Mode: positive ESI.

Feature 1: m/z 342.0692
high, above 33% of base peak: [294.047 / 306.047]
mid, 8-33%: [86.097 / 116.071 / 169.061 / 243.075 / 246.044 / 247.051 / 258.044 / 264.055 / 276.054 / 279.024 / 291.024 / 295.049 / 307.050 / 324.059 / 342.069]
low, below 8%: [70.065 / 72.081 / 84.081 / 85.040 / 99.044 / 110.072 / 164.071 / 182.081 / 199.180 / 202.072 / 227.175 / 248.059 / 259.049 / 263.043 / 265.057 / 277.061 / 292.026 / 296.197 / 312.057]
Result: Neutral losses: H2O to 324.059, 2 H2O to 306.047. Small ions: 116.071 C5H10NO2+, 86.097 C5H12N+, 70.065 C4H8N+. Often a marker: 86.097 (leucine or isoleucine immonium); isomers are possible. Formula: undetermined. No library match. Eluted at 2.0 min.

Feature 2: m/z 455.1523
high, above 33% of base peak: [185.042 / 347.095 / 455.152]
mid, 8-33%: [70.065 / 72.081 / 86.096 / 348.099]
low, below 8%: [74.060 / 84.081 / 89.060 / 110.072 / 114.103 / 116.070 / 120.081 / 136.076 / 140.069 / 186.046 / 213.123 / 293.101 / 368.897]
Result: Small ions: 86.096 C5H12N+, 72.081 C4H10N+, 70.065 C4H8N+. Often a marker: 70.065 (proline immonium); isomers are possible. Formula: undetermined. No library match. Eluted at 2.0 min.

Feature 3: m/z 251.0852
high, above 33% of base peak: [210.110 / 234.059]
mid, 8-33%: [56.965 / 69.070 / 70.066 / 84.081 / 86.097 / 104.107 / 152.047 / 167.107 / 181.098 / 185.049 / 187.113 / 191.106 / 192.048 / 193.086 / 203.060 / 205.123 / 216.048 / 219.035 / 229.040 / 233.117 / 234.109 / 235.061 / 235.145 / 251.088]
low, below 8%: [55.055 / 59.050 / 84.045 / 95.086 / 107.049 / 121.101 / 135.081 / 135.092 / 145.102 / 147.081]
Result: Best ion formula, uncertain: C12H15N2O2S+. A better scan would help confirm this. Eluted at 2.0 min.

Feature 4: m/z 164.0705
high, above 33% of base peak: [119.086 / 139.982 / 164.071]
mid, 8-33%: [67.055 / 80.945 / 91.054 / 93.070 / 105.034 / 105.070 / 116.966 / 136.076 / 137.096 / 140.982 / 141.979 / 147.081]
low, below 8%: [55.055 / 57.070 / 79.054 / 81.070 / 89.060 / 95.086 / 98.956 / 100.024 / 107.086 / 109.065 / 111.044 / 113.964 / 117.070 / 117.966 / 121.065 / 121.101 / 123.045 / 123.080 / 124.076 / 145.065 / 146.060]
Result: Ion C9H10NO2+, likely [M+H]+ of C9H9NO2; structure open. Some main peaks are unassigned, so the spectrum may be mixed. Eluted at 2.0 min.

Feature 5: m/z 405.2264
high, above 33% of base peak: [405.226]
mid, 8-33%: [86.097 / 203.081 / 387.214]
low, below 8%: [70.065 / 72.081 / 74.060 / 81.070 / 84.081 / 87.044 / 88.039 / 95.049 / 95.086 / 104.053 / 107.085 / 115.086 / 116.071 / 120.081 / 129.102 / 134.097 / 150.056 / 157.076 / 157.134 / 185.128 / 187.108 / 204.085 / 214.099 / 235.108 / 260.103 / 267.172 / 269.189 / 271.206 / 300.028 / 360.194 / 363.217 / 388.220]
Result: Neutral losses: H2O to 387.214. Small ions: 157.134 C8H17N2O+, 120.081 C8H10N+, 116.071 C5H10NO2+, 115.086 C5H11N2O+, 107.085 C8H11+, 95.086 C7H11+, 88.039 C3H6NO2+, 87.044 C4H7O2+, 86.097 C5H12N+, 84.081 C5H10N+, 81.070 C6H9+, 74.060 C3H8NO+, 72.081 C4H10N+, 70.065 C4H8N+. Often a marker: 86.097 (leucine or isoleucine immonium), 84.081 (lysine or pipecolate immonium), 70.065 (proline immonium); isomers are possible. Formula: undetermined. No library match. Eluted at 2.0 min.

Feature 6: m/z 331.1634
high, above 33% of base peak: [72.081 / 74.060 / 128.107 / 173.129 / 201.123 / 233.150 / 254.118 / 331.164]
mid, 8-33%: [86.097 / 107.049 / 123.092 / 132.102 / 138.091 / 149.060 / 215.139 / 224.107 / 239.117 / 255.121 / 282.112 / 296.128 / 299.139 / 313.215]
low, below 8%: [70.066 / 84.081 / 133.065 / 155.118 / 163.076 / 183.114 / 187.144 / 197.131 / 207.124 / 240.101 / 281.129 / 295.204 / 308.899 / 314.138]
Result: Neutral losses: CH4O to 299.139, H2O + NH3 to 296.128. Small ions: 123.092 C7H11N2+, 86.097 C5H12N+, 84.081 C5H10N+, 74.060 C3H8NO+, 72.081 C4H10N+, 70.066 C4H8N+. Often a marker: 86.097 (leucine or isoleucine immonium); isomers are possible. Candidate ion formulas, none certain: C18H23N2O4+ 0.35. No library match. Eluted at 2.0 min.

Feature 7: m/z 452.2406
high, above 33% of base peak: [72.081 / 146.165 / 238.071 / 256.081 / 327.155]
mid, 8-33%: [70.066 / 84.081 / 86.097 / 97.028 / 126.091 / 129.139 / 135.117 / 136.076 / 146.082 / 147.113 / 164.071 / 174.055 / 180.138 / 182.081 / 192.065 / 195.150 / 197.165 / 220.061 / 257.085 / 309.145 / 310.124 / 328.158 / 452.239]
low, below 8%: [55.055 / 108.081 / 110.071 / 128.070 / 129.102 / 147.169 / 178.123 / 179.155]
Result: Small ions: 146.165 C7H20N3+, 146.082 C6H12NO3+, 135.117 C10H15+, 129.139 C7H17N2+, 86.097 C5H12N+, 84.081 C5H10N+, 72.081 C4H10N+, 70.066 C4H8N+. Often a marker: 86.097 (leucine or isoleucine immonium), 70.066 (proline immonium); isomers are possible. Formula: undetermined. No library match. Eluted at 2.0 min.

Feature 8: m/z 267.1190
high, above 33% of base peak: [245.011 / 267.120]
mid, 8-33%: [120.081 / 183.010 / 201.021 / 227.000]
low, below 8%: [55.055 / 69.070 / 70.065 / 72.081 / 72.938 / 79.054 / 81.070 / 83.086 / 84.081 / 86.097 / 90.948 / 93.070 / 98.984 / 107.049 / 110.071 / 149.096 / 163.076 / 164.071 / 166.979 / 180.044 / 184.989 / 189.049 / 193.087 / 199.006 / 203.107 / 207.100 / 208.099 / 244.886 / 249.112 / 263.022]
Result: Small ions: 93.070 C7H9+, 81.070 C6H9+, 72.081 C4H10N+, 70.065 C4H8N+. Formula: undetermined. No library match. Eluted at 2.0 min.

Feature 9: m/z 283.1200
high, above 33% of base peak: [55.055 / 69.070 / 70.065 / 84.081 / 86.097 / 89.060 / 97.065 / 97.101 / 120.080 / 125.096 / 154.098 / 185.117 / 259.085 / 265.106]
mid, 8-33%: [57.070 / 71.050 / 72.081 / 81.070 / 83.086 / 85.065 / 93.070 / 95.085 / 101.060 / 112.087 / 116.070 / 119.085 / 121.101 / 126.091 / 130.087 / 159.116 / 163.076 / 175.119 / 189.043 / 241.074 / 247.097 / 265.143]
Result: Neutral losses: C3H6 to 241.074. Small ions: 130.087 C6H12NO2+, 120.080 C8H10N+, 119.085 C9H11+, 116.070 C5H10NO2+, 97.101 C7H13+, 95.085 C7H11+, 93.070 C7H9+, 89.060 C4H9O2+, 86.097 C5H12N+, 84.081 C5H10N+, 83.086 C6H11+, 81.070 C6H9+, 72.081 C4H10N+, 70.065 C4H8N+, 69.070 C5H9+, 57.070 C4H9+, 55.055 C4H7+. Often a marker: 120.080 (phenylalanine immonium), 89.060 (polyethylene glycol unit), 86.097 (leucine or isoleucine immonium); isomers are possible. Formula: undetermined. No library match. Eluted at 2.0 min.

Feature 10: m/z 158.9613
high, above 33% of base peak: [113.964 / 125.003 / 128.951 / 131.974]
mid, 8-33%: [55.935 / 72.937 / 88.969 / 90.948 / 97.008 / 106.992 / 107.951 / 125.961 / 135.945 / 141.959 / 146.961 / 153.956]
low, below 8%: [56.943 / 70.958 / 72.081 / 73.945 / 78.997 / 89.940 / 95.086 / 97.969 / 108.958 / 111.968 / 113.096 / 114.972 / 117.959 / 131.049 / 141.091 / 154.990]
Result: Reads as inorganic or metal-containing ion. Estimated probability 0.80. Eluted at 2.0 min.

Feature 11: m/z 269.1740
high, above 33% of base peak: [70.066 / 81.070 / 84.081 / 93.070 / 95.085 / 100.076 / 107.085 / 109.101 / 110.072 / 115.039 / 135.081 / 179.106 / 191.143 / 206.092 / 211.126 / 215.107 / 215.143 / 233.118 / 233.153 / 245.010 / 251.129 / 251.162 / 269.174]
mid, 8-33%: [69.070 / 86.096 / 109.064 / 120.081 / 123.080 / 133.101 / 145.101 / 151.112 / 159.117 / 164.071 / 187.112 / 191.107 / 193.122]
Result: Neutral losses: 2 H2O to 233.153, 3 H2O to 215.143. Small ions: 133.101 C10H13+, 120.081 C8H10N+, 115.039 C5H7O3+, 109.101 C8H13+, 107.085 C8H11+, 95.085 C7H11+, 93.070 C7H9+, 86.096 C5H12N+, 84.081 C5H10N+, 81.070 C6H9+, 70.066 C4H8N+, 69.070 C5H9+. Often a marker: 120.081 (phenylalanine immonium), 86.096 (leucine or isoleucine immonium), 84.081 (lysine or pipecolate immonium); isomers are possible. Formula: undetermined. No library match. Eluted at 2.1 min.

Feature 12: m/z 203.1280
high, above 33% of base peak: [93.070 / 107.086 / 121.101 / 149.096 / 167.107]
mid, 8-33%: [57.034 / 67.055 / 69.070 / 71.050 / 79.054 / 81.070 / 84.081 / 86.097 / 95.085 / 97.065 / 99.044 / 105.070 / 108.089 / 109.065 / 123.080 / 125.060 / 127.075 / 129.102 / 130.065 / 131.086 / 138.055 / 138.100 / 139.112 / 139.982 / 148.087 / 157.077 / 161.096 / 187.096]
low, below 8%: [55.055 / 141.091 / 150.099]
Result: Neutral losses: 2 H2O to 167.107, 3 H2O to 149.096. Small ions: 130.065 C9H8N+, 95.085 C7H11+, 86.097 C5H12N+, 84.081 C5H10N+, 81.070 C6H9+, 69.070 C5H9+, 67.055 C5H7+, 57.034 C3H5O+, 55.055 C4H7+. Often a marker: 86.097 (leucine or isoleucine immonium), 84.081 (lysine or pipecolate immonium); isomers are possible. Formula: undetermined. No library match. Eluted at 2.1 min.

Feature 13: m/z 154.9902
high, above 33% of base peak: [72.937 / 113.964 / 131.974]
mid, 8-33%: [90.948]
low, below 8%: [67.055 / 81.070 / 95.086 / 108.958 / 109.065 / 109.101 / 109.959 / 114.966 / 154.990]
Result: Reads as inorganic or metal-containing ion. Estimated probability 0.80. Eluted at 2.1 min.

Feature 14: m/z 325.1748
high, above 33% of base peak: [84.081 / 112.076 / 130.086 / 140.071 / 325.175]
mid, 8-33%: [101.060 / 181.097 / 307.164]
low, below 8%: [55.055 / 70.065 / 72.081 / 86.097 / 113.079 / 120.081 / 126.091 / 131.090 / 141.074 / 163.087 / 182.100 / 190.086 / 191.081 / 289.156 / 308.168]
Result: Best ion formula, uncertain: C16H25N2O5+. Estimated probability 0.63. Eluted at 2.1 min.
Assigned peaks: 325.175: C16H25N2O5+ (precursor); 307.164: C16H23N2O4+ (loss of H2O); 181.097: C9H13N2O2+; 140.071: C7H10NO2+; 130.086: C6H12NO2+; 112.076: C6H10NO+; 101.060: C5H9O2+; 86.097: C5H12N+; 84.081: C5H10N+; 70.065: C4H8N+

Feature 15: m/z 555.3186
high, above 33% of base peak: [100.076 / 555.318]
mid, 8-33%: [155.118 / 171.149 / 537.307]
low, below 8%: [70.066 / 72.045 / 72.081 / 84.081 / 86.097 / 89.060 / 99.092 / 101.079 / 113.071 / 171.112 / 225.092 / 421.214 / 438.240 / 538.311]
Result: Best ion formula, uncertain: C30H43N4O6+. A better scan would help confirm this. Estimated probability 0.62. Eluted at 2.1 min.
Assigned peaks: 555.318: C30H43N4O6+ (precursor); 537.307: C30H41N4O5+ (loss of H2O); 421.214: C25H29N2O4+; 225.092: C15H13O2+; 171.149: C9H19N2O+; 155.118: C8H15N2O+; 100.076: C5H10NO+; 86.097: C5H12N+; 70.066: C4H8N+

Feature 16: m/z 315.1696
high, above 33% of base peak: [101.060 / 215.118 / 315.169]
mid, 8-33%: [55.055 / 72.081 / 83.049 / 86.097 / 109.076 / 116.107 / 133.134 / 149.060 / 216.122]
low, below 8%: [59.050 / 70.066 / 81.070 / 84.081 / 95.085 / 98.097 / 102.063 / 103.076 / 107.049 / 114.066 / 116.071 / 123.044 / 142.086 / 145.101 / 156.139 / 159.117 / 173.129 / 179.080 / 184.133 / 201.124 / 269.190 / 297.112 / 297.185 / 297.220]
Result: Candidate ion formulas, none certain: C18H23N2O3+ 0.56. If right, neutral C18H22N2O3, [M+H]+. Under C18H23N2O3+: fragments: 215.118 C13H15N2O+, 173.129 C8H17N2O2+, 156.139 C9H18NO+, 149.060 C9H9O2+, 142.086 C7H12NO2+, 133.134 C6H17N2O+, 123.044 C7H7O2+, 116.107 C6H14NO+, 116.071 C5H10NO2+, 109.076 C6H9N2+, 107.049 C7H7O+, 101.060 C5H9O2+, 98.097 C6H12N+, 86.097 C5H12N+, 84.081 C5H10N+, 83.049 C5H7O+, 72.081 C4H10N+, 70.066 C4H8N+, 59.050 C3H7O+, 55.055 C4H7+. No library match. Eluted at 2.1 min.

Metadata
Sample origin: Rattus norvegicus
Instrument: Q Exactive
Preparation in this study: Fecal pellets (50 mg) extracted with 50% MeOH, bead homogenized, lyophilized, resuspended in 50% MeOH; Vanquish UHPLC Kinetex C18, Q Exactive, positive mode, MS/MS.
Sample: material: feces
Title: ONR RatStudy
Keywords: Sleep Deprivation
Accession: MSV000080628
